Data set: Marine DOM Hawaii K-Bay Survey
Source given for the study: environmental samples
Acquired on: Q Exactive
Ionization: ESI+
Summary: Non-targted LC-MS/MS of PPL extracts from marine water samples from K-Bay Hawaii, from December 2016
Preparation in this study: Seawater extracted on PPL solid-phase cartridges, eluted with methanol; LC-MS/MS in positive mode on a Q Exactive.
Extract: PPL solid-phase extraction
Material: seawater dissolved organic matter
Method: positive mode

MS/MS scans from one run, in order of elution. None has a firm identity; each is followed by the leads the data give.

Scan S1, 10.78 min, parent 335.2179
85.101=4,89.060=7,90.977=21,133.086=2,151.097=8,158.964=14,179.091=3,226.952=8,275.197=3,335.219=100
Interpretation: Neutral losses: C2H4O2 to 275.197.

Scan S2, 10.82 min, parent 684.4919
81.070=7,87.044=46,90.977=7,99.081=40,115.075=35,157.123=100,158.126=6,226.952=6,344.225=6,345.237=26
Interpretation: No confident match or formula.

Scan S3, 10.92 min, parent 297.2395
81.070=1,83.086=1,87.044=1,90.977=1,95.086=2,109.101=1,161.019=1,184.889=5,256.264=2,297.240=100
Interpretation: Tentative composition C18H33O3+. This scan alone may not settle the call.

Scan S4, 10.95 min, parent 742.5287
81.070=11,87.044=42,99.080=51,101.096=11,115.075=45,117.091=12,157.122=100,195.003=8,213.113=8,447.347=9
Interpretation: Likely formula C37H72O13 ([M+NH4]+, ion C37H76NO13+).
Peak assignments: m/z 81.070 C6H9+ | m/z 87.044 C4H7O2+ | m/z 99.080 C6H11O+ | m/z 101.096 C6H13O+ | m/z 115.075 C6H11O2+ | m/z 117.091 C6H13O2+ | m/z 157.122 C9H17O2+ | m/z 213.113 C11H17O4+

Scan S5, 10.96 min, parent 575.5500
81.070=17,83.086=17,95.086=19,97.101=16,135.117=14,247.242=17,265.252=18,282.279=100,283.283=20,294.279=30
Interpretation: [M+H]+ of C37H70N2O2; a weak lead is N-[[[(E)-octadec-9-enoyl]amino]methyl]octadec-9-enamide, CCCCCCCCC=CCCCCCCCC(=O)NCNC(=O)CCCCCCCC=CCCCCCCCC or something close to it.
Structure candidates for C37H70N2O2 [M+H]+, most likely first: N-[[[(E)-octadec-9-enoyl]amino]methyl]octadec-9-enamide, CCCCCCCCC=CCCCCCCCC(=O)NCNC(=O)CCCCCCCC=CCCCCCCCC 43% | not listed 57%
Peak assignments: m/z 81.070 C6H9+ | m/z 83.086 C6H11+ | m/z 95.086 C7H11+ | m/z 97.101 C7H13+ | m/z 135.117 C10H15+ | m/z 247.242 C18H31+ | m/z 265.252 C18H33O+ | m/z 282.279 C18H36NO+ | m/z 294.279 C19H36NO+

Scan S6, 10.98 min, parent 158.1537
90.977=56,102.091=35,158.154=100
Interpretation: Likely formula C9H19NO ([M+H]+, ion C9H20NO+).

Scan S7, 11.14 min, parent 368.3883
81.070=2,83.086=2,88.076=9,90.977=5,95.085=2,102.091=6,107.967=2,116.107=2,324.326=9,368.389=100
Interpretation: Tentative composition C24H50NO+.
Peak assignments: m/z 81.070 C6H9+ | m/z 83.086 C6H11+ | m/z 88.076 C4H10NO+ | m/z 95.085 C7H11+ | m/z 102.091 C5H12NO+ | m/z 116.107 C6H14NO+ | m/z 324.326 C21H42NO+ (loss of C3H8) | m/z 368.389 precursor

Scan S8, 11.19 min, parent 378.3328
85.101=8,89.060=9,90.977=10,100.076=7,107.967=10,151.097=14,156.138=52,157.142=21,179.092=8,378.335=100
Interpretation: Likely formula C22H45NO2 ([M+Na]+, ion C22H45NNaO2+). Likely class: Fatty Acyls. This ion alone may not settle the call.
Peak assignments: m/z 85.101 C6H13+ | m/z 100.076 C5H10NO+ | m/z 156.138 C9H18NO+ | m/z 378.335 precursor

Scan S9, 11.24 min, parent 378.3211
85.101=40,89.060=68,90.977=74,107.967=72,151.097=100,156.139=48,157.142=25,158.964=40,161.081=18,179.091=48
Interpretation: Tentative composition C20H44NO5+. The call may need more than this one scan.
Peak assignments: m/z 85.101 C6H13+ | m/z 151.097 C6H15O4+ | m/z 156.139 C9H18NO+ | m/z 161.081 C7H13O4+ | m/z 179.091 C7H15O5+

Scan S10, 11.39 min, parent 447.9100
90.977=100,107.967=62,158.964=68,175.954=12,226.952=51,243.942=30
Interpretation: Likely inorganic or metal-containing ion.

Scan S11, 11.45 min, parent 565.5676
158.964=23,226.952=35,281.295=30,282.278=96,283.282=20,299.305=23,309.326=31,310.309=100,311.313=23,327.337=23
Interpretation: [M+H]+ of C36H72N2O2; probably N-[2-(hexadecanoylamino)ethyl]octadecanamide, CCCCCCCCCCCCCCCCCC(=O)NCCNC(=O)CCCCCCCCCCCCCCC or a near isomer.
Structure candidates for C36H72N2O2 [M+H]+, most likely first: N-[2-(hexadecanoylamino)ethyl]octadecanamide, CCCCCCCCCCCCCCCCCC(=O)NCCNC(=O)CCCCCCCCCCCCCCC 72% | not listed 28%
Peak assignments: m/z 281.295 C18H37N2+ | m/z 282.278 C18H36NO+ | m/z 299.305 C18H39N2O+ | m/z 309.326 C20H41N2+ | m/z 310.309 C20H40NO+ | m/z 327.337 C20H43N2O+

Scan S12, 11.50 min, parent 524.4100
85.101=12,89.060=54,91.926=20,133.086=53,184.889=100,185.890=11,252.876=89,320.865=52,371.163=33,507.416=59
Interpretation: Unknown.

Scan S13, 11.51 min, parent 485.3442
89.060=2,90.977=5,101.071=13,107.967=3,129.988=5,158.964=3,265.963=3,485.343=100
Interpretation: Unknown.

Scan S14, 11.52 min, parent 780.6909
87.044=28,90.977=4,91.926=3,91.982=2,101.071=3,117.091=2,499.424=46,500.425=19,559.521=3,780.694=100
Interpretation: No confident match or formula.

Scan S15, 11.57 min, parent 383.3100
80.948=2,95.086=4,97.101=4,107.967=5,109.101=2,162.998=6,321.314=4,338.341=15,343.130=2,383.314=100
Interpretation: Unknown.
